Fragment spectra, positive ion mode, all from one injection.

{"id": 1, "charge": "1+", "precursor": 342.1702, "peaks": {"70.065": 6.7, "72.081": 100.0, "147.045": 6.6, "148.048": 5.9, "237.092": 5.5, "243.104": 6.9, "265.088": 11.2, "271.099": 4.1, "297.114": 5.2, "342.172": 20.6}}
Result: Tentatively COC1=CC23CC[N+](C)(C)C(Cc4ccc(OC)c(O)c42)C3=CC1=O or a related isomer (C20H24NO4, [M]+). (p = 0.51). Retention time: 3.1 min.
Possible structures (probability): COC1=CC23CC[N+](C)(C)C(Cc4ccc(OC)c(O)c42)C3=CC1=O as [M]+: 0.30 | COC1=CC2(CCN(C)C)C(=CC1=O)C=Cc1ccc(OC)c(O)c12 as [M+H]+: 0.18 | something else: 0.52
Peak formulas, by exact mass: m/z 70.065 C4H8N+ | m/z 72.081 C4H10N+ | m/z 147.045 C9H7O2+ loss of C11H17NO2 | m/z 342.172 C20H24NO4+ (precursor)

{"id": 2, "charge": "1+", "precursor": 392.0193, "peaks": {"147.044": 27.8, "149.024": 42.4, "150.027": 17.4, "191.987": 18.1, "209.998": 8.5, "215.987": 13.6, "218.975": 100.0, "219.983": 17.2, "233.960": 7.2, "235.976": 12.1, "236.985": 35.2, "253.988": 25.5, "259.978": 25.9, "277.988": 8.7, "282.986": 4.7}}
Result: Likely inorganic or metal-containing ion. (p = 0.80). Retention time: 3.2 min.

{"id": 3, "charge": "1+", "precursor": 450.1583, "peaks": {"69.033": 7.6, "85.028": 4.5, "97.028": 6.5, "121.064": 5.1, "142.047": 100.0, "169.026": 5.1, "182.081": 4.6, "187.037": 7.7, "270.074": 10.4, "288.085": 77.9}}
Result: By mass alone: 121.064 C8H9O+, 97.028 C5H5O2+, 69.033 C4H5O+. Tentative formulas, best first: C16H29NNaO12+, score 0.14. Retention time: 3.2 min.

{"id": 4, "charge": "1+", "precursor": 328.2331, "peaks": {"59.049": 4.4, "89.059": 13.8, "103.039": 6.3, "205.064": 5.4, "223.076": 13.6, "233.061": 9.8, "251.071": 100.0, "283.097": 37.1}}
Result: By mass alone: 103.039 C4H7O3+, 89.059 C4H9O2+. Retention time: 3.2 min.

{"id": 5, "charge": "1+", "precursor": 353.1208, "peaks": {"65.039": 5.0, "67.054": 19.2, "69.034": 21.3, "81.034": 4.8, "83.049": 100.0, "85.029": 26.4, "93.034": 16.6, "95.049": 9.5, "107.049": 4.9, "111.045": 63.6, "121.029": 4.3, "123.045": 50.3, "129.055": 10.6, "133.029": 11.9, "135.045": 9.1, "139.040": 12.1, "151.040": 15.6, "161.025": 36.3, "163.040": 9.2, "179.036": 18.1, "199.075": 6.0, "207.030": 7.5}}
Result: By mass alone: 95.049 C6H7O+, 93.034 C6H5O+, 85.029 C4H5O2+, 83.049 C5H7O+, 69.034 C4H5O+, 67.054 C5H7+, 65.039 C5H5+. Retention time: 3.2 min.

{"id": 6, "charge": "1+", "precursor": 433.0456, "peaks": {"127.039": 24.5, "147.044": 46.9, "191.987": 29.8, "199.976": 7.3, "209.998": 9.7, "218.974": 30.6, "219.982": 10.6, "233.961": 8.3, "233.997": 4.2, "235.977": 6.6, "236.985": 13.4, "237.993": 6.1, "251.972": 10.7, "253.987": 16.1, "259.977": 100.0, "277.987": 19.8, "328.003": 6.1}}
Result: Likely metal adduct ion. (p = 0.53). Retention time: 3.2 min.

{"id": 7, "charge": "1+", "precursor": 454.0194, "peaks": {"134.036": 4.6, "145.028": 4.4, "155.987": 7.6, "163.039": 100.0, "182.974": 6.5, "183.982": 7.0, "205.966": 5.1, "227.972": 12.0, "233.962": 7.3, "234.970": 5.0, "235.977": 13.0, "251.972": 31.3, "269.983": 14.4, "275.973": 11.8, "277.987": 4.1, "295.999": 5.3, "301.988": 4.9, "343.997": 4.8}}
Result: Likely calcium adduct ion: CaC12H18N2O12S+. (p = 0.51). Retention time: 3.2 min.

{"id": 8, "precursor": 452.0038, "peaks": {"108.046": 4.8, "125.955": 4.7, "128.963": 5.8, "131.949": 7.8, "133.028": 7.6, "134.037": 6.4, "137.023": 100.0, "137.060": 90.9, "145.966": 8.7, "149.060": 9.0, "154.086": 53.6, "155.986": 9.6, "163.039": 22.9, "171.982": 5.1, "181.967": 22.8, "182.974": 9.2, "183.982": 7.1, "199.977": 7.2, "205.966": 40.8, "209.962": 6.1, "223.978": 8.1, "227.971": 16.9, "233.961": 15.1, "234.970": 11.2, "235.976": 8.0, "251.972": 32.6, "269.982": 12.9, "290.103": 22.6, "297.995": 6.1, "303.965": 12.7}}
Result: Likely inorganic or metal-containing ion. A better scan would help confirm this. (p = 0.77). Retention time: 3.2 min.

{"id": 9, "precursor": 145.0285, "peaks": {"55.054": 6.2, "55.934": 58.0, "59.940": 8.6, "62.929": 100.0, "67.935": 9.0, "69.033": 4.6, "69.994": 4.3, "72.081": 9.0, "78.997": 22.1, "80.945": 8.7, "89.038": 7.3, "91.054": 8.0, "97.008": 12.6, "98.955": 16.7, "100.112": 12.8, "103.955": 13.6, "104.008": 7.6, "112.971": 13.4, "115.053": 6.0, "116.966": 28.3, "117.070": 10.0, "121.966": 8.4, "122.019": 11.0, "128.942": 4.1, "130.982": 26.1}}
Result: Tentative composition C9H5O2+. Some main peaks are unassigned, so the spectrum may be mixed. Retention time: 3.3 min.

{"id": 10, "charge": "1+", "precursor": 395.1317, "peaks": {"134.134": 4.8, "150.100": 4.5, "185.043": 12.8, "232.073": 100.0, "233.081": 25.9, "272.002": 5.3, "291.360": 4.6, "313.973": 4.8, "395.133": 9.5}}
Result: Not annotated. Retention time: 3.3 min.

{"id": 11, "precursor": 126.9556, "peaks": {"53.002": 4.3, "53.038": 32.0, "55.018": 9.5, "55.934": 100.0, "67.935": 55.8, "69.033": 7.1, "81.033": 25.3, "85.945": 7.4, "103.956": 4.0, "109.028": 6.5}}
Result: Unassigned. Retention time: 3.3 min.

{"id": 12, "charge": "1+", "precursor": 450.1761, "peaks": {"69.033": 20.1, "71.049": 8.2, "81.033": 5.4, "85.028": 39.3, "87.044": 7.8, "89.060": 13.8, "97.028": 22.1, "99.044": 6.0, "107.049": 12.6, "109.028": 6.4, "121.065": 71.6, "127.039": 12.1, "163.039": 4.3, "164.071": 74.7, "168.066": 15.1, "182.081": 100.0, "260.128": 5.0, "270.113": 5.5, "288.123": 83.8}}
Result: C22H28NO9+; most likely C22H27NO9 as [M+H]+. No structure assigned. (p = 0.71). Retention time: 3.4 min.
Peak formulas, by exact mass: m/z 69.033 C4H5O+ | m/z 71.049 C4H7O+ | m/z 81.033 C5H5O+ | m/z 85.028 C4H5O2+ | m/z 87.044 C4H7O2+ | m/z 89.060 C4H9O2+ | m/z 97.028 C5H5O2+ | m/z 99.044 C5H7O2+ | m/z 107.049 C7H7O+ | m/z 109.028 C6H5O2+ | m/z 121.065 C8H9O+ | m/z 127.039 C6H7O3+ | m/z 163.039 C9H7O3+ | m/z 164.071 C9H10NO2+ | m/z 168.066 C8H10NO3+ | m/z 182.081 C9H12NO3+ | m/z 260.128 C15H18NO3+ loss of C7H10O6 | m/z 270.113 C16H16NO3+ loss of C6H12O6 | m/z 288.123 C16H18NO4+ loss of C6H10O5

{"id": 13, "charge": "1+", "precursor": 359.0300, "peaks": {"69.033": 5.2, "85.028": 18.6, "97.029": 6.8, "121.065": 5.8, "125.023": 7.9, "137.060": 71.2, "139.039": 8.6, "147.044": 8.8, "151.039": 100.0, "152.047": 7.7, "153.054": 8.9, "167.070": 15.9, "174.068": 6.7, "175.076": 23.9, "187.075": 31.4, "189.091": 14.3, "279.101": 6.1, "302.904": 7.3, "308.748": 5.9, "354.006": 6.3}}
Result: By mass alone: 153.054 C8H9O3+, 139.039 C7H7O3+, 137.060 C8H9O2+, 125.023 C6H5O3+, 97.029 C5H5O2+, 85.028 C4H5O2+, 69.033 C4H5O+. Retention time: 3.4 min.

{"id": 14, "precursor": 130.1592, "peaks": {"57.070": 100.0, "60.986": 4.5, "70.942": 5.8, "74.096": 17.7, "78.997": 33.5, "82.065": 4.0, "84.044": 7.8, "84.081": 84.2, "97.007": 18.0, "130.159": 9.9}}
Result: Tentative composition C8H20N+. Some main peaks are unassigned, so the spectrum may be mixed. Retention time: 3.5 min.

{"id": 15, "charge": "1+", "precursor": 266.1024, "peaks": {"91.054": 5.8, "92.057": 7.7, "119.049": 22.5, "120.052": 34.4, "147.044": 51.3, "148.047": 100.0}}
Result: Tentative composition C13H16NO5+. Some main peaks are unassigned, so the spectrum may be mixed. Retention time: 3.5 min.

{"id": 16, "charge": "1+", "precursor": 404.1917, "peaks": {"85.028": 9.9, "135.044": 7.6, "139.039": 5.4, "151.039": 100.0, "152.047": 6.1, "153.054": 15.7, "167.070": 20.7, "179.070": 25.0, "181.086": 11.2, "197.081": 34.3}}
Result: Tentative composition C18H30NO9+. (p = 0.82). Retention time: 3.5 min.
Peak formulas, by exact mass: m/z 85.028 C4H5O2+ | m/z 135.044 C8H7O2+ | m/z 139.039 C7H7O3+ | m/z 151.039 C8H7O3+ | m/z 153.054 C8H9O3+ | m/z 167.070 C9H11O3+ | m/z 179.070 C10H11O3+ | m/z 181.086 C10H13O3+ | m/z 197.081 C10H13O4+

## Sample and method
Sample origin: Piper
Mass spectrometer: Orbitrap ID-X
Preparation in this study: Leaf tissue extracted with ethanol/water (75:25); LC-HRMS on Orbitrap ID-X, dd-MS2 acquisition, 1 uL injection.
Material: leaf
Method: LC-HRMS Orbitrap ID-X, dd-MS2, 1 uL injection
Extract: ethanol/water 75:25
Dataset: Piper Plants LC-HRMS Screening
